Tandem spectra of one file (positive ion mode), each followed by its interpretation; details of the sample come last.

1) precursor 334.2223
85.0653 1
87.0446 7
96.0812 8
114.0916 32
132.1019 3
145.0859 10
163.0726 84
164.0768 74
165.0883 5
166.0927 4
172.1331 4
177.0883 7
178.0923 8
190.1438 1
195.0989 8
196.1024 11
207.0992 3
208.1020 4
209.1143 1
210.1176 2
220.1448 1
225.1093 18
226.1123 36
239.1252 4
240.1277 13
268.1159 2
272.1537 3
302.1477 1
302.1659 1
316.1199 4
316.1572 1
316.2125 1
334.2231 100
By mass alone: 145.0859 C7H13O3+, 114.0916 C6H12NO+, 96.0812 C6H10N+, 87.0446 C4H7O2+. Retention 4.8 min.

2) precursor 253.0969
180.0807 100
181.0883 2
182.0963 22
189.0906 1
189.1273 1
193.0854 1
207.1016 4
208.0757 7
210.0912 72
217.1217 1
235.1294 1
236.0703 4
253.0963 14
Tentatively Oxcarbazepine, NC(=O)N1c2ccccc2CC(=O)c2ccccc21 (C15H12N2O2, [M+H]+). Confidence 0.61. Retention 4.9 min.
Peak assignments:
- 180.0807 C13H10N+
- 182.0963 C13H12N+
- 208.0757 C14H10NO+
- 210.0912 C14H12NO+
- 253.0963 precursor
Candidates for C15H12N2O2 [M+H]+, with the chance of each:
- Oxcarbazepine, NC(=O)N1c2ccccc2CC(=O)c2ccccc21: 0.61
- Carbamazepine-10,11-epoxide, NC(=O)N1c2ccccc2C2OC2c2ccccc21: 0.19
- other: 0.20

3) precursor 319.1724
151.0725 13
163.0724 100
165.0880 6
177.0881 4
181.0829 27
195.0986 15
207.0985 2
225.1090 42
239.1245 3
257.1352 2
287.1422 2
[M+H]+ of C11H22N6O5; a weak lead is COCN(CO)c1nc(NCO)nc(N(COC)COC)n1 or something close to it. Confidence 0.52. Retention 4.9 min.
Peak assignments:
- 181.0829 C5H13N2O5+
- 195.0986 C6H15N2O5+
- 225.1090 C8H13N6O2+
Candidates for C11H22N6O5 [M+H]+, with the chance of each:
- COCN(CO)c1nc(NCO)nc(N(COC)COC)n1: 0.30
- COCNc1nc(N(CO)COC)nc(N(CO)COC)n1: 0.24
- other: 0.46

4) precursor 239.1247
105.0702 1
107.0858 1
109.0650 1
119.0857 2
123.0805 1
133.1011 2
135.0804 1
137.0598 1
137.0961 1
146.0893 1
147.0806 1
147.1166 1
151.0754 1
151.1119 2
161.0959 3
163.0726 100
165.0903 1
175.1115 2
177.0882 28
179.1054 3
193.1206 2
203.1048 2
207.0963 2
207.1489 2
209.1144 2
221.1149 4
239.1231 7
Unassigned. Retention 4.9 min.

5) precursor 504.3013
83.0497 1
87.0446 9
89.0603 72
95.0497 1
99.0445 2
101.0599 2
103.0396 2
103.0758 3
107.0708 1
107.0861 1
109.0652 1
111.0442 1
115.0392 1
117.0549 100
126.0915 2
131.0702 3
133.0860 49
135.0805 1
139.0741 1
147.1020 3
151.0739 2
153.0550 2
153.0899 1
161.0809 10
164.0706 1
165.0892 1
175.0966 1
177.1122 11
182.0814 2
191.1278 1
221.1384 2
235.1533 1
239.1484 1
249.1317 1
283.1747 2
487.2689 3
Likely COC(=O)COCCOCCOCCOCCOCCOCCOCCOCCOCCO (C21H42O12, [M+NH4]+). Confidence 0.77. Retention 4.9 min.
Peak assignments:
- 87.0446 C4H7O2+
- 89.0603 C4H9O2+ (*CCOCCO)
- 117.0549 C5H9O3+
- 133.0860 C6H13O3+ (*CCOCCOCCO)
- 161.0809 C7H13O4+
- 177.1122 C8H17O4+ (*CCOCCOCCOCCO)
Candidates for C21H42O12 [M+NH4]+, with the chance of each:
- COC(=O)COCCOCCOCCOCCOCCOCCOCCOCCOCCO: 0.77
- other: 0.23

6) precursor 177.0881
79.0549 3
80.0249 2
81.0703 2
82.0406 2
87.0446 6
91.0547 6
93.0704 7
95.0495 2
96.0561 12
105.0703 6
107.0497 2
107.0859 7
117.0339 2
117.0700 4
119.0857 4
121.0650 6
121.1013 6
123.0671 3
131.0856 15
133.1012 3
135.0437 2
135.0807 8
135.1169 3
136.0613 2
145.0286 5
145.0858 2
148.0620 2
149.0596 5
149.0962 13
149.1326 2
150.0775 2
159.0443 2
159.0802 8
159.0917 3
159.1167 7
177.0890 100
Mass differences fit HCN to 150.0775. By mass alone: 150.0775 C6H8N5+, 148.0620 C6H6N5+, 135.0807 C9H11O+, 121.1013 C9H13+, 121.0650 C8H9O+, 107.0859 C8H11+, 96.0561 C4H6N3+, 95.0495 C6H7O+, 93.0704 C7H9+, 87.0446 C4H7O2+, 81.0703 C6H9+. Retention 4.9 min.

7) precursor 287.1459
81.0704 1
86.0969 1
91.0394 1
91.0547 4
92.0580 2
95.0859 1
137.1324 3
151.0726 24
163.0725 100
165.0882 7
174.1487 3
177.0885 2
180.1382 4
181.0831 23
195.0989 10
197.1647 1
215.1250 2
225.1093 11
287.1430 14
Ion formula probably C12H24NaO6+. A better scan would help confirm this. Some main peaks are unassigned, so the spectrum may be mixed. Retention 4.9 min.

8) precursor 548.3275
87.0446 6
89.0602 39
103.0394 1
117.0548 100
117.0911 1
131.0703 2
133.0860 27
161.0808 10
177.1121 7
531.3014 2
Likely COC(=O)COCCOCCOCCOCCOCCOCCOCCOCCOCCOCCO (C23H46O13, [M+NH4]+). Confidence 0.73. Retention 4.9 min.
Peak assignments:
- 87.0446 C4H7O2+
- 89.0602 C4H9O2+ (*CCOCCO)
- 117.0548 C5H9O3+
- 133.0860 C6H13O3+ (*CCOCCOCCO)
- 161.0808 C7H13O4+
- 177.1121 C8H17O4+ (*CCOCCOCCOCCO)
Candidates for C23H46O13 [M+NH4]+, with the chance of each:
- COC(=O)COCCOCCOCCOCCOCCOCCOCCOCCOCCOCCO: 0.73
- O=C(O)CCOCCOCCOCCOCCOCCOCCOCCOCCOCCOCCO: 0.04
- other: 0.23

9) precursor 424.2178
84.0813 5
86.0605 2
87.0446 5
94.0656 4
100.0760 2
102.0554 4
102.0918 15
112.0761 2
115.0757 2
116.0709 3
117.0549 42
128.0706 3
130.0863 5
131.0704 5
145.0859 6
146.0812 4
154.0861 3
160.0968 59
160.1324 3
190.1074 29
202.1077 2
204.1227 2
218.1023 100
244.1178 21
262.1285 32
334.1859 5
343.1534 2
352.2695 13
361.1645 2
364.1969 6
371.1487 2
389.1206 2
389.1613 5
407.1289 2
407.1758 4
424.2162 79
Ion formula probably C18H34NO10+. Confidence 0.51. Retention 4.9 min.
Peak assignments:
- 84.0813 C5H10N+
- 87.0446 C4H7O2+
- 94.0656 C6H8N+
- 102.0554 C4H8NO2+
- 102.0918 C5H12NO+
- 117.0549 C5H9O3+
- 130.0863 C6H12NO2+
- 131.0704 C6H11O3+
- 145.0859 C7H13O3+
- 146.0812 C6H12NO3+
- 160.0968 C7H14NO3+
- 190.1074 C8H16NO4+
- 218.1023 C9H16NO5+
- 244.1178 C11H18NO5+
- 262.1285 C11H20NO6+
- 334.1859 C15H28NO7+
- 364.1969 C16H30NO8+
- 424.2162 precursor

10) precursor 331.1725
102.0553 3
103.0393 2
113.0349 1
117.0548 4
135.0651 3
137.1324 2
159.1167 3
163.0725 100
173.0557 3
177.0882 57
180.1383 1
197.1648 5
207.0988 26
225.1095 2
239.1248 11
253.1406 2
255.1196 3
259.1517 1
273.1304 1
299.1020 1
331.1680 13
Ion formula probably C12H23N6O5+. Confidence 0.78. Retention 4.9 min.
Peak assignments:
- 163.0725 C6H7N6+
- 177.0882 C7H9N6+
- 239.1248 C9H15N6O2+
Candidates, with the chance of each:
- COCN(COC)c1nc(NC=O)nc(N(COC)COC)n1 as [M+H]+: 0.08
- COCN(CO)c1nc(N(CO)COC)nc(N(CO)COC)n1 as [M+H-H2O]+: 0.06
- COCN(CO)c1nc(N(CO)CO)nc(N(COC)COC)n1 as [M+H-H2O]+: 0.03
- other: 0.83

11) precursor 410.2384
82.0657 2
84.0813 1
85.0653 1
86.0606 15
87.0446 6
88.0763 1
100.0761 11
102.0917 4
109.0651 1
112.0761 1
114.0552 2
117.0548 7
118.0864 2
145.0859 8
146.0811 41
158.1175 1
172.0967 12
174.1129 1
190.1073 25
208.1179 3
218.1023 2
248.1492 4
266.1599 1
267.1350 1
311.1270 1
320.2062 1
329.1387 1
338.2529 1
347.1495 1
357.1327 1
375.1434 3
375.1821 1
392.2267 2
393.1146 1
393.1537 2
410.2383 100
By mass alone: 172.0967 C8H14NO3+, 146.0811 C6H12NO3+, 145.0859 C7H13O3+, 117.0548 C5H9O3+, 102.0917 C5H12NO+, 100.0761 C5H10NO+. Retention 4.9 min.

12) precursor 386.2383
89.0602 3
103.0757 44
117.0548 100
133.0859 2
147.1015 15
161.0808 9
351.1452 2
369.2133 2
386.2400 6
Tentatively COCCOCCOCCOCCOCCOCCOCC(=O)OC (C16H32O9, [M+NH4]+). Confidence 0.68. Retention 5.0 min.
Peak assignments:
- 103.0757 C5H11O2+
- 117.0548 C5H9O3+
- 147.1015 C7H15O3+
- 161.0808 C7H13O4+
- 386.2400 precursor
Candidates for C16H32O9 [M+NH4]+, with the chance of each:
- COCCOCCOCCOCCOCCOCCOCC(=O)OC: 0.68
- COCCOCCOCCOCCOCCOCCOCCC(=O)O: 0.03
- other: 0.29

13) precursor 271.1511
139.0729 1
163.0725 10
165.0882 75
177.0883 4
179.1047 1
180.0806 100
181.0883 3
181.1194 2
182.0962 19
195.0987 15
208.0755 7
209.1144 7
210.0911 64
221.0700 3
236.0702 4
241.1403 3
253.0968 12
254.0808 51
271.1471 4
Ion formula probably C10H19N6O3+. This ion alone may not settle the call. Some main peaks are unassigned, so the spectrum may be mixed. Retention 5.0 min.

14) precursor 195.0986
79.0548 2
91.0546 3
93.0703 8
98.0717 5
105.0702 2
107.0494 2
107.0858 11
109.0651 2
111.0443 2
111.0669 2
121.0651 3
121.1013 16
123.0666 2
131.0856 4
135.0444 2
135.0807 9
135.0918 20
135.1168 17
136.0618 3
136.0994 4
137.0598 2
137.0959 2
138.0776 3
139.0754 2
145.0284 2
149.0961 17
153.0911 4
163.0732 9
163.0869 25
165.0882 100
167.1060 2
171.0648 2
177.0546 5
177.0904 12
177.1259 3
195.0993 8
C11H15O3+; most likely C11H14O3 as [M+H]+. No structure assigned. Retention 5.0 min.

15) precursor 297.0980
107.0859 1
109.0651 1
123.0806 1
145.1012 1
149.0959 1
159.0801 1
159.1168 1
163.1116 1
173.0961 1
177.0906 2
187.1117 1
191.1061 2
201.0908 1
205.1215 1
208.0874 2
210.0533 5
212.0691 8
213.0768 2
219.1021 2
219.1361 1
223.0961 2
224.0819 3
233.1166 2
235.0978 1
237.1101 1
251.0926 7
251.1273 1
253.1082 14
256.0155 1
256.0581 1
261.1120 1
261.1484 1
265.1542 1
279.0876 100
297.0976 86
Tentatively 4-Carboxynevirapine, O=C1Nc2c(C(=O)O)ccnc2N(C2CC2)c2ncccc21 (C15H12N4O3, [M+H]+). Confidence 0.57. Retention 5.0 min.
Peak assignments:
- 251.0926 C14H11N4O+
- 253.1082 C14H13N4O+
- 279.0876 C15H11N4O2+
- 297.0976 precursor
Candidates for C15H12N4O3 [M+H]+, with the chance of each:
- 4-Carboxynevirapine, O=C1Nc2c(C(=O)O)ccnc2N(C2CC2)c2ncccc21: 0.57
- other: 0.43

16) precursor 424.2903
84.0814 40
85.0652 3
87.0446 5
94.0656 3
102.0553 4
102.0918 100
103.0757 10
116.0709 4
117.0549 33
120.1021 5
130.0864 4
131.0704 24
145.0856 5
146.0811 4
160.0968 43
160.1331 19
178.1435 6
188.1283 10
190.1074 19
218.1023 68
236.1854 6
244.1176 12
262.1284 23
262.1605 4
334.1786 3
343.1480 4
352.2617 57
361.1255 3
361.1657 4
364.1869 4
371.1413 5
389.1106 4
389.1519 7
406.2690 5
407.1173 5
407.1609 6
Ion formula probably C20H42NO8+. This ion alone may not settle the call. Confidence 0.54. Retention 5.0 min.
Peak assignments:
- 84.0814 C5H10N+
- 87.0446 C4H7O2+
- 102.0553 C4H8NO2+
- 102.0918 C5H12NO+
- 103.0757 C5H11O2+
- 117.0549 C5H9O3+
- 120.1021 C5H14NO2+
- 130.0864 C6H12NO2+
- 131.0704 C6H11O3+
- 145.0856 C7H13O3+
- 160.0968 C7H14NO3+
- 160.1331 C8H18NO2+
- 178.1435 C8H20NO3+
- 188.1283 C9H18NO3+
- 190.1074 C8H16NO4+
- 218.1023 C9H16NO5+
- 236.1854 C11H26NO4+

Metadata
Source given for the study: environmental samples
Mass spectrometer: Q Exactive
Preparation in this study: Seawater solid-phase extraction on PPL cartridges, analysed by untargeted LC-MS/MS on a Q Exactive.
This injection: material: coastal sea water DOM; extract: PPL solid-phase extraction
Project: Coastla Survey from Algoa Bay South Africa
Tags: DOM, South Africa, Algoa Bay, Environmental Metabolomics, NTS
